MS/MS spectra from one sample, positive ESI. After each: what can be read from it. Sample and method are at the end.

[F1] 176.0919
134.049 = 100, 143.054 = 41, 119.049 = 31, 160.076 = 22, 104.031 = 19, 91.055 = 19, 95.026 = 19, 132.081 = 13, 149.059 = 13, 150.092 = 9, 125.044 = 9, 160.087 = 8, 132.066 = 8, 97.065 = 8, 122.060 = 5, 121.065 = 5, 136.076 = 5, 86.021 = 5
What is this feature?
Ion formula probably C7H14NO4+. This ion alone may not settle the call. Much of the strong signal is not assigned to this ion. Elutes at 173 s.

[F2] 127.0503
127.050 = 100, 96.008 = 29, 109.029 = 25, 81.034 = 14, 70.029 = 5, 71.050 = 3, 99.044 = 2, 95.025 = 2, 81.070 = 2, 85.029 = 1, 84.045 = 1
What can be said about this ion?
[M+H]+ of C5H6N2O2; best candidate, uncertain: 2-hydroxy-3-methylpyrimidin-4-one, Cn1c(=O)cc[nH]c1=O. Elutes at 213 s.

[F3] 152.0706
110.060 = 100 <C6H8NO+ (loss of C2H2O)>, 152.071 = 61 <precursor>, 107.049 = 31 <C7H7O+ (loss of CH3NO)>, 107.086 = 21, 109.102 = 21, 135.080 = 18, 124.076 = 16 <C7H10NO+ (loss of CO)>, 134.060 = 11 <C8H8NO+ (loss of H2O)>, 93.070 = 11 <C7H9+ (loss of CHNO2)>, 96.045 = 8 <C5H6NO+ (loss of C3H4O)>, 95.050 = 8 <C6H7O+ (loss of C2H3NO)>, 79.055 = 7 <C6H7+ (loss of C2H3NO2)>, 137.083 = 6, 84.081 = 6, 91.055 = 5 <C7H7+ (loss of CH3NO2)>
Best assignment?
The ion is C8H10NO2+. This scan alone may not settle the call. Estimated probability 0.98. Elutes at 308 s.

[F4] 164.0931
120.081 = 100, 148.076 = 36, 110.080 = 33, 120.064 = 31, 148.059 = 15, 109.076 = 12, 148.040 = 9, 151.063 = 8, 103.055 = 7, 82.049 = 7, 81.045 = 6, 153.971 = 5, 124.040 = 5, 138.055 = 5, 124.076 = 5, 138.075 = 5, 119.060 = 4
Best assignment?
By mass alone: 120.081 C8H10N+, 109.076 C6H9N2+, 103.055 C8H7+. Possible markers: 120.081 (phenylalanine immonium). Elutes at 206 s.

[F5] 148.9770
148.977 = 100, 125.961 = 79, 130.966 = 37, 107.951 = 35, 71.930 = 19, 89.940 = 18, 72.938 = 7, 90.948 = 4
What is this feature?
Likely inorganic or metal-containing ion. Estimated probability 0.80. Elutes at 265 s.

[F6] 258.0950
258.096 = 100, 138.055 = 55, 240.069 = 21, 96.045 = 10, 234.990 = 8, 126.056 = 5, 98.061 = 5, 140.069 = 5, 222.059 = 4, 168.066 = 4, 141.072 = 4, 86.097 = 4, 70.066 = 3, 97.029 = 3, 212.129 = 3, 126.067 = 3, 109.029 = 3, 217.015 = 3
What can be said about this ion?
By mass alone: 96.045 C5H6NO+. Elutes at 132 s.

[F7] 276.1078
138.055 = 100 <C7H8NO2+>, 126.055 = 24 <C6H8NO2+>, 144.066 = 21 <C6H10NO3+>, 168.066 = 16 <C8H10NO3+>, 186.076 = 11 <C8H12NO4+ (loss of C3H6O3)>, 96.045 = 11 <C5H6NO+>, 84.045 = 11 <C4H6NO+>, 98.061 = 7 <C5H8NO+>, 109.029 = 4 <C6H5O2+>
Best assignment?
Likely N-Acetylmuramic Acid, CC(=O)NC1C(O)OC(CO)C(O)C1OC(C)C(=O)O or a close isomer (C11H19NO8, [M+H-H2O]+). Likely class: Organooxygen compounds. Estimated probability 0.82. Elutes at 251 s.
Possible structures (probability): N-Acetylmuramic Acid, CC(=O)NC1C(O)OC(CO)C(O)C1OC(C)C(=O)O as [M+H-H2O]+ 40%; CC(O)=NC1C2OCC(O2)C(O)C1OC(C)C(=O)O as [M+H]+ 13%; other 47%

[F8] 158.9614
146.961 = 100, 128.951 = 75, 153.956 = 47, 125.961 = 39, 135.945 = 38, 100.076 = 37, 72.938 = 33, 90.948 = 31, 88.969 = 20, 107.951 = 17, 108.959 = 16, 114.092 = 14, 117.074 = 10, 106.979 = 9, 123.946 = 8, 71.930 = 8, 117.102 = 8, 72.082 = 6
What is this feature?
Likely inorganic or metal-containing ion. Estimated probability 0.80. Elutes at 214 s.

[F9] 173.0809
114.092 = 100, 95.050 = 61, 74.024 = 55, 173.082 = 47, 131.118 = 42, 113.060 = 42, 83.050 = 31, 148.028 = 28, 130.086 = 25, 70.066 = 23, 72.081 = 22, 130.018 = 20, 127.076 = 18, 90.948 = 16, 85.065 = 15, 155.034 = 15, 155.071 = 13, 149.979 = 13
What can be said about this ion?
Losses from the precursor: H2O to 155.071, CH2O2 to 127.076, C2H4O2 to 113.060. By mass alone: 127.076 C7H11O2+, 113.060 C6H9O2+, 95.050 C6H7O+, 83.050 C5H7O+. Elutes at 296 s.

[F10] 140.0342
140.034 = 100 <precursor>, 112.040 = 80 <C5H6NO2+ (loss of CO)>, 95.086 = 36, 123.081 = 14, 116.966 = 9, 74.097 = 8, 72.081 = 6, 81.070 = 6, 97.102 = 5, 84.045 = 5 <C4H6NO+ (loss of C2O2)>, 98.097 = 5, 98.060 = 4, 81.034 = 4 <C5H5O+ (loss of CHNO2)>, 116.972 = 4, 125.047 = 3, 112.076 = 3, 122.060 = 3
What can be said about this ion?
Likely formula C6H5NO3 ([M+H]+, ion C6H6NO3+). Estimated probability 0.77. Elutes at 135 s.

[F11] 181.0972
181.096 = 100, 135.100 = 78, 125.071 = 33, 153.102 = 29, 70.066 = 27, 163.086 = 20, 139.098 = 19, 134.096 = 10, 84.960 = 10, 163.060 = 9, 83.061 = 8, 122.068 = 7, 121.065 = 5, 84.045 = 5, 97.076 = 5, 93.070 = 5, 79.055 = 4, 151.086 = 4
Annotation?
Ion formula probably C9H13N2O2+. Elutes at 254 s.

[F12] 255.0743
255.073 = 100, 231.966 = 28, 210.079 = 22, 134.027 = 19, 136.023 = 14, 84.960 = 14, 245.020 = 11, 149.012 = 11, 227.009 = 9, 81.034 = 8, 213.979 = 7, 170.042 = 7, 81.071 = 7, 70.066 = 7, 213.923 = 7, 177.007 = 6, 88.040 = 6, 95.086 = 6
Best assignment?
By mass alone: 88.040 C3H6NO2+. Elutes at 133 s.

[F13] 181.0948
154.072 = 100, 126.078 = 35, 122.060 = 35 <C7H8NO+ (loss of H6NNaO)>, 137.046 = 23, 165.041 = 17, 167.044 = 10, 126.030 = 9, 136.076 = 8, 94.066 = 7 <C6H8N+ (loss of CH6NNaO2)>, 164.107 = 7, 98.035 = 6, 164.070 = 6, 136.039 = 5, 139.059 = 5, 127.062 = 5
Best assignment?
Likely formula C7H14N2O2 ([M+Na]+, ion C7H14N2NaO2+). This ion alone may not settle the call. Estimated probability 0.78. Elutes at 303 s.

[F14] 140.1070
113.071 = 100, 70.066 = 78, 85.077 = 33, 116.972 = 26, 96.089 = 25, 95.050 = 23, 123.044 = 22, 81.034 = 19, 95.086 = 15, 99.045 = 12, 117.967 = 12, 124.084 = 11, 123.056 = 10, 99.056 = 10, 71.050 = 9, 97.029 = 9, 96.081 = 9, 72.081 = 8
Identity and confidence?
Likely formula C8H13NO ([M+H]+, ion C8H14NO+). Much of the strong signal is not assigned to this ion. Elutes at 308 s.

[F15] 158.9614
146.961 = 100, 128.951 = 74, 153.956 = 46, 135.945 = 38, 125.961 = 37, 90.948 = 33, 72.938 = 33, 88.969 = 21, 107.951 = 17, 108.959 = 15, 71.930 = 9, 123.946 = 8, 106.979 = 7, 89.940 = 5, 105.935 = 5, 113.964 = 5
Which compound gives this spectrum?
Likely inorganic or metal-containing ion. Estimated probability 0.80. Elutes at 263 s.

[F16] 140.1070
95.086 = 100 <C7H11+ (loss of CH3NO)>, 140.107 = 67 <precursor>, 74.097 = 55 <C4H12N+ (loss of C4H2O)>, 112.040 = 46, 123.081 = 40 <C8H11O+ (loss of NH3)>, 116.966 = 29, 72.081 = 15 <C4H10N+ (loss of C4H4O)>, 97.102 = 15 <C7H13+ (loss of HNCO)>, 81.070 = 14 <C6H9+ (loss of C2H5NO)>, 98.060 = 13 <C5H8NO+ (loss of C3H6)>, 98.097 = 12 <C6H12N+ (loss of C2H2O)>, 81.034 = 11 <C5H5O+ (loss of C3H9N)>, 84.045 = 10 <C4H6NO+ (loss of C4H8)>, 116.973 = 8, 112.076 = 7 <C6H10NO+ (loss of C2H4)>, 114.089 = 6, 122.060 = 6, 93.070 = 6 <C7H9+ (loss of CH5NO)>
Annotation?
Likely formula C8H13NO ([M+H]+, ion C8H14NO+). Estimated probability 0.85. Elutes at 169 s.

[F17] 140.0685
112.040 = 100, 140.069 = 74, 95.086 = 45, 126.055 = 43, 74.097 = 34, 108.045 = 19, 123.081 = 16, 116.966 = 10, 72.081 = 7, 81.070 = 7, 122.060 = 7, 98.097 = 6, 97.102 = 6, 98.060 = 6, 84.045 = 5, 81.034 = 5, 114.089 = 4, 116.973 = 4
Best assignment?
By mass alone: 98.060 C5H8NO+, 84.045 C4H6NO+. Elutes at 120 s.

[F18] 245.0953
181.097 = 100 <C9H13N2O2+ (loss of CH4OS)>, 125.071 = 48 <C6H9N2O+>, 245.095 = 22 <precursor>, 153.102 = 11 <C8H13N2O+ (loss of C2H4O2S)>, 70.066 = 8 <C4H8N+>, 227.085 = 7 <C10H15N2O2S+ (loss of H2O)>, 153.066 = 6 <C7H9N2O2+ (loss of C3H8OS)>
Annotation?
Tentatively Cyclo(L-Pro-OMet), C[S+]([O-])CCC1NC(=O)C2CCCN2C1=O or a related isomer (C10H16N2O3S, [M+H]+). Likely class: Carboxylic acids and derivatives. Estimated probability 0.65. Elutes at 250 s.
Possible structures for C10H16N2O3S [M+H]+ (probability): Cyclo(L-Pro-OMet), C[S+]([O-])CCC1NC(=O)C2CCCN2C1=O 65%; other 35%

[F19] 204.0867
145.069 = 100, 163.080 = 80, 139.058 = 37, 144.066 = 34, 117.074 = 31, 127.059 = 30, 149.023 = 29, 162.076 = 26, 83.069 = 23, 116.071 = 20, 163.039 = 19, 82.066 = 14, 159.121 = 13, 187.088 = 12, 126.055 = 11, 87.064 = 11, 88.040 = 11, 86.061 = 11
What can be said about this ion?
The ion is C8H14NO5+. This scan alone may not settle the call. Much of the strong signal is not assigned to this ion. Elutes at 224 s.

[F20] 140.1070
95.086 = 100 <C7H11+ (loss of CH3NO)>, 140.107 = 71 <precursor>, 116.966 = 47, 123.081 = 37 <C8H11O+ (loss of NH3)>, 74.097 = 31 <C4H12N+ (loss of C4H2O)>, 72.081 = 16 <C4H10N+ (loss of C4H4O)>, 81.070 = 16 <C6H9+ (loss of C2H5NO)>, 98.097 = 15 <C6H12N+ (loss of C2H2O)>, 97.102 = 13 <C7H13+ (loss of HNCO)>, 112.040 = 13, 98.060 = 13 <C5H8NO+ (loss of C3H6)>, 81.034 = 12 <C5H5O+ (loss of C3H9N)>, 84.045 = 11 <C4H6NO+ (loss of C4H8)>, 112.076 = 9 <C6H10NO+ (loss of C2H4)>, 116.972 = 9, 80.946 = 6, 94.066 = 6 <C6H8N+ (loss of C2H6O)>, 122.060 = 6
Identity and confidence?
Likely formula C8H13NO ([M+H]+, ion C8H14NO+). Estimated probability 0.86. Elutes at 262 s.

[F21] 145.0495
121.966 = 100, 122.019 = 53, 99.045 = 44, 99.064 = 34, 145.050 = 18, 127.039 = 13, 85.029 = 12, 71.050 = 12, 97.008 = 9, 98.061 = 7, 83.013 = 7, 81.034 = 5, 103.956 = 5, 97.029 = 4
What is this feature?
The ion is C6H9O4+. Much of the strong signal is not assigned to this ion. Elutes at 301 s.

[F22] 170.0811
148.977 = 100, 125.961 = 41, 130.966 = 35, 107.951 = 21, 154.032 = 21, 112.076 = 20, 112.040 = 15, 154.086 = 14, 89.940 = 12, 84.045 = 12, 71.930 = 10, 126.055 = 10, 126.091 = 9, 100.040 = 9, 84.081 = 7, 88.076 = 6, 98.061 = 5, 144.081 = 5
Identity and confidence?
Ion formula probably C8H12NO3+. Much of the strong signal is not assigned to this ion. Elutes at 223 s.

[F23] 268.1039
136.062 = 100 <C5H6N5+>, 250.069 = 13, 268.105 = 10 <precursor>, 190.047 = 4
Identity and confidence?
Tentatively Adenosine, Nc1ncnc2c1ncn2C1OC(CO)C(O)C1O or a related isomer (C10H13N5O4, [M+H]+). Likely class: Purine nucleosides. Estimated probability 0.60. Elutes at 305 s.
Possible structures for C10H13N5O4 [M+H]+ (probability): Adenosine, Nc1ncnc2c1ncn2C1OC(CO)C(O)C1O 36%; other 64%

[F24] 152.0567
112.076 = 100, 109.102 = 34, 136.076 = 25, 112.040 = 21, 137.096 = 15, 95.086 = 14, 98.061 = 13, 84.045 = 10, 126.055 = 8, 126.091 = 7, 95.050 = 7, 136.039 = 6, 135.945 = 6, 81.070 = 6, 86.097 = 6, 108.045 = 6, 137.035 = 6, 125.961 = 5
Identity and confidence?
Ion formula probably C5H6N5O+. This scan alone may not settle the call. Much of the strong signal is not assigned to this ion. Elutes at 269 s.

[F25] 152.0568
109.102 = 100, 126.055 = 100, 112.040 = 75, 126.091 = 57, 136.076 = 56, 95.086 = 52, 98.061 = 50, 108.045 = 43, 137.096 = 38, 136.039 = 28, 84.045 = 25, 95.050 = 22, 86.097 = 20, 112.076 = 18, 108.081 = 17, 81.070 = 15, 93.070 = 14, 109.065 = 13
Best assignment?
The ion is C5H6N5O+. This scan alone may not settle the call. Much of the strong signal is not assigned to this ion. Elutes at 220 s.

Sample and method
Species: Streptomyces scabiei
Acquired on: Q Exactive
Strain: 87.22
Medium: modified MYM agar
Genotype: wild type
Extract: ethyl acetate
Title: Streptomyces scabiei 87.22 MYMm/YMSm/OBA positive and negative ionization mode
